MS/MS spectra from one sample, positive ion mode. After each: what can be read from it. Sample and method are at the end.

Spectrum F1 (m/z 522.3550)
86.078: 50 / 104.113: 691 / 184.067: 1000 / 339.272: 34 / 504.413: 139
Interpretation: The ion is C26H53NO7P+. Some main peaks are unassigned, so the spectrum may be mixed. tR 25.6 min.

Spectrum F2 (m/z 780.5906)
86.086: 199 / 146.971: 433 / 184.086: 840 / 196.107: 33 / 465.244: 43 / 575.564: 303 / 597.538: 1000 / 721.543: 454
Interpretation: Tentative composition C45H83NO7P+. tR 25.6 min.
Assigned peaks: 597.538 C44H69+ (CH14NO7P lost); 146.971 C3H2NO4P+•

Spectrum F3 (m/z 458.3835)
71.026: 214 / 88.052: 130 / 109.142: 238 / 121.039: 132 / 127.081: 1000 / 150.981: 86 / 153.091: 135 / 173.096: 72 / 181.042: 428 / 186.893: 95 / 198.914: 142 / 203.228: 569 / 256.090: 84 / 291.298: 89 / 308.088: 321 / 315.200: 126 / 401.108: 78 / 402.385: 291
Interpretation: No confident match or formula. tR 25.6 min.

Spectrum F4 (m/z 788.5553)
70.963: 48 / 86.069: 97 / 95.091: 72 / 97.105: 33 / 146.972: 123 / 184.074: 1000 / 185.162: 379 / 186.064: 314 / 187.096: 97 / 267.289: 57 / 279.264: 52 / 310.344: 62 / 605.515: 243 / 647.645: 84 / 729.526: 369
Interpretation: Tentative composition C44H80NNaO7P+. A better scan would help confirm this. tR 25.6 min.

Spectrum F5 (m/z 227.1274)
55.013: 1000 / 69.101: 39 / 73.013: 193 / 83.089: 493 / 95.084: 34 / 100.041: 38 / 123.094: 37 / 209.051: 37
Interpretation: The ion is C12H19O4+. A better scan would help confirm this. Some main peaks are unassigned, so the spectrum may be mixed. tR 25.6 min.

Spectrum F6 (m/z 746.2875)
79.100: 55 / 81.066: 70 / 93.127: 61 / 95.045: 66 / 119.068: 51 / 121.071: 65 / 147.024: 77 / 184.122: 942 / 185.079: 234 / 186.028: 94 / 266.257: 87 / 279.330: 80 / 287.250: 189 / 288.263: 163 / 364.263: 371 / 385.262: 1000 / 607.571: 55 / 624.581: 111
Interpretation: Candidate ion formulas, none certain: C41H45N3NaO7S+ 0.10. tR 25.6 min.

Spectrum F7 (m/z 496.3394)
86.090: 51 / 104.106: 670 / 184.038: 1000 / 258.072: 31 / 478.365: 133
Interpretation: Tentative composition C24H51NO7P+. tR 25.6 min.

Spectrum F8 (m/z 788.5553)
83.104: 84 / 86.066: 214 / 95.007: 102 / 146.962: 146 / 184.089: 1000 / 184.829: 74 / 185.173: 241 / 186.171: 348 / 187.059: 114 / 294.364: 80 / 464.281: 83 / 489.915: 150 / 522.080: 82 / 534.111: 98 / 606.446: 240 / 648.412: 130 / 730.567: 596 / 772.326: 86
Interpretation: Tentative composition C44H80NNaO7P+. A better scan would help confirm this. tR 25.6 min.

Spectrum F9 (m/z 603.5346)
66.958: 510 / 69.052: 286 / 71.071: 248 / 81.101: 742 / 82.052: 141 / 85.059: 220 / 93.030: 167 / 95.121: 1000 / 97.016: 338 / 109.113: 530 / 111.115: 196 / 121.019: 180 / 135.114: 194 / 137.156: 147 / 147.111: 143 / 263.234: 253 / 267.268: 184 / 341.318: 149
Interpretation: Tentative composition C39H71O4+. tR 25.6 min.

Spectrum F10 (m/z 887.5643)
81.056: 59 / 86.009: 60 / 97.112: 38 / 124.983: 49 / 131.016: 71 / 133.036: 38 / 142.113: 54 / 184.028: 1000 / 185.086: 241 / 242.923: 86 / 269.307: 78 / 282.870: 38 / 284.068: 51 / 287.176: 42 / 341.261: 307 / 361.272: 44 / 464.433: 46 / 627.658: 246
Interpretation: Tentative composition C47H84O13P+. This ion alone may not settle the call. tR 25.7 min.
Assigned peaks: 361.272 C23H37O3+; 287.176 C15H28O3P+; 184.028 C8H9O3P+•

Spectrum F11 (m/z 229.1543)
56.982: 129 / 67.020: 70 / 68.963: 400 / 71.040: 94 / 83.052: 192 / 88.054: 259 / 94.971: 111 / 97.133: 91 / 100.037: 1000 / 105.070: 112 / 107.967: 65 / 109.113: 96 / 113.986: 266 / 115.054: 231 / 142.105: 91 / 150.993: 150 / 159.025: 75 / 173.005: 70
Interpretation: Tentative composition C11H21N2O3+. A better scan would help confirm this. Some main peaks are unassigned, so the spectrum may be mixed. tR 25.7 min.

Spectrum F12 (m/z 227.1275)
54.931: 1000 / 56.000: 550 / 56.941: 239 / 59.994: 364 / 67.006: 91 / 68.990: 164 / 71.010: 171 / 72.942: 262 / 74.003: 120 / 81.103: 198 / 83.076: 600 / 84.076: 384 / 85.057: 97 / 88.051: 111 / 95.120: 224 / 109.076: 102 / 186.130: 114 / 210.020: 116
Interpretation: Tentative composition C12H19O4+. A better scan would help confirm this. Some main peaks are unassigned, so the spectrum may be mixed. tR 25.7 min.

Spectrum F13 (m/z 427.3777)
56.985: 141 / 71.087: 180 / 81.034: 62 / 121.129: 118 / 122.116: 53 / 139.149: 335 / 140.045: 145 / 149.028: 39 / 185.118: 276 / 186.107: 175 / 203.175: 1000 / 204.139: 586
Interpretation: The ion is C26H51O4+. A better scan would help confirm this. Some main peaks are unassigned, so the spectrum may be mixed. tR 25.7 min.

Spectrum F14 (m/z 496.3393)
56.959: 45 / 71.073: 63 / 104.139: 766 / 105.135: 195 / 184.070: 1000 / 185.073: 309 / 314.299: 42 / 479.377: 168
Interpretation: Tentative composition C24H51NO7P+. tR 25.7 min.

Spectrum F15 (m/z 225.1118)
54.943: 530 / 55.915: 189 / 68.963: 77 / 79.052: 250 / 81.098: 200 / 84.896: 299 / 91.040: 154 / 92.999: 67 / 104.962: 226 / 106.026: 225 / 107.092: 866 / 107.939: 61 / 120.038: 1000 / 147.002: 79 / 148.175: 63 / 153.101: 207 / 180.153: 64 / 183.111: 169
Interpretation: The ion is C12H17O4+. A better scan would help confirm this. Some main peaks are unassigned, so the spectrum may be mixed. tR 25.7 min.

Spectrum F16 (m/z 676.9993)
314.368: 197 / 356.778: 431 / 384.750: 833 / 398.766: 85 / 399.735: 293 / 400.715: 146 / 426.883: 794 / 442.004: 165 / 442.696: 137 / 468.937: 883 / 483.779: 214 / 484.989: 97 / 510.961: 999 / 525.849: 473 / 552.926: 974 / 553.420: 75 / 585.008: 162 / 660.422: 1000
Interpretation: Likely inorganic or metal-containing ion. tR 25.7 min.

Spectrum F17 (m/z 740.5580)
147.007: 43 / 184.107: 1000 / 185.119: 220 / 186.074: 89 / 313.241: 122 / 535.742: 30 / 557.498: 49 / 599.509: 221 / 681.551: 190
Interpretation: Tentative composition C42H79NO7P+. A better scan would help confirm this. Some main peaks are unassigned, so the spectrum may be mixed. tR 25.7 min.

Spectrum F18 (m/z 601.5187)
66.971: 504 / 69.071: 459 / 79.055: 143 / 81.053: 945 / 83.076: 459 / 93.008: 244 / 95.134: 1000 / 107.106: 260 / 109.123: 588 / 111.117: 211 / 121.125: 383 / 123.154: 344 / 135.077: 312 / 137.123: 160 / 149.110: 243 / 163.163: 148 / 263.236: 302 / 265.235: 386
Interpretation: Tentative composition C39H69O4+. A better scan would help confirm this. Some main peaks are unassigned, so the spectrum may be mixed. tR 25.7 min.

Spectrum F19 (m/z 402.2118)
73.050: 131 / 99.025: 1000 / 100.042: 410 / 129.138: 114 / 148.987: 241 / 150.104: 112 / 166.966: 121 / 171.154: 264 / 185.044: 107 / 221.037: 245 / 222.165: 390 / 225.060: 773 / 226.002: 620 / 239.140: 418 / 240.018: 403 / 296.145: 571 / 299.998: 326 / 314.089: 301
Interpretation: Likely siloxane background ion. A better scan would help confirm this. tR 25.7 min.

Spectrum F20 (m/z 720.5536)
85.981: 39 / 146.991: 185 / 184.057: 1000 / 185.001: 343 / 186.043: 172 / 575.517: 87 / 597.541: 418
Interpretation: Tentative composition C39H79NO8P+. tR 25.7 min.

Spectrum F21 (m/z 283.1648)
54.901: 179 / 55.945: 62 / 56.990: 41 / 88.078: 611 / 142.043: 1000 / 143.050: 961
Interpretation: Tentative composition C14H23N2O4+. A better scan would help confirm this. Some main peaks are unassigned, so the spectrum may be mixed. tR 25.7 min.

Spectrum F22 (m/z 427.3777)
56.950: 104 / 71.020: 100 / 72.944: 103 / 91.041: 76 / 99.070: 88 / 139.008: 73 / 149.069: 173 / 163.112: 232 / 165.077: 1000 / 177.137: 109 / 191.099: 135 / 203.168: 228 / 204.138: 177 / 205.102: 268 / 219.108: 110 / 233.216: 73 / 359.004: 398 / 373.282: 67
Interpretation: The ion is C26H51O4+. A better scan would help confirm this. Some main peaks are unassigned, so the spectrum may be mixed. tR 25.7 min.

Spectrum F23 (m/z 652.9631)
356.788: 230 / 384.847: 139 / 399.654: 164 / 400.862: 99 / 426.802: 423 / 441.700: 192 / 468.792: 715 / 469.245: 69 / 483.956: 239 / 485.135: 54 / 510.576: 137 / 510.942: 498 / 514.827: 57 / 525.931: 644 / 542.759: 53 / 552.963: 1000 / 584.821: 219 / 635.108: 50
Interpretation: Likely inorganic or metal-containing ion. tR 25.7 min.

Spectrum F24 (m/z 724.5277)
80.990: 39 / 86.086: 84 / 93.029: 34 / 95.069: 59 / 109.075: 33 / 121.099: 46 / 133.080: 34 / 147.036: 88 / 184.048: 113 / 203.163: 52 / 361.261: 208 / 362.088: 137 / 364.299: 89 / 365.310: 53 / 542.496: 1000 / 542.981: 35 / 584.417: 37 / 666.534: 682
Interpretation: Tentative composition C41H75NO7P+. tR 25.7 min.
Assigned peaks: 666.534 C40H75O5P+•; 364.299 C26H38N+; 361.261 C22H35NO3+•; 203.163 C11H23O3+

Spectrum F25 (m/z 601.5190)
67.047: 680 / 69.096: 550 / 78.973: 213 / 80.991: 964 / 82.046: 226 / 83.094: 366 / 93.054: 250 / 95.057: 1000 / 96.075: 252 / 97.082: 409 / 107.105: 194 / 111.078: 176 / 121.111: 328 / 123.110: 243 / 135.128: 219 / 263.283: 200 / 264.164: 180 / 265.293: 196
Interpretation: Not annotated. tR 25.7 min.

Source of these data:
Organism or sample type: Homo sapiens
Mass spectrometer: Orbitrap Eclipse
Study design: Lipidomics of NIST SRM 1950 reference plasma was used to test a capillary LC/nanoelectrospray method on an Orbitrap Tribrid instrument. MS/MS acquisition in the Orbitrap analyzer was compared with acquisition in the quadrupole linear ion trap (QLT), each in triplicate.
Method: MS/MS in quadrupole linear ion trap
Material: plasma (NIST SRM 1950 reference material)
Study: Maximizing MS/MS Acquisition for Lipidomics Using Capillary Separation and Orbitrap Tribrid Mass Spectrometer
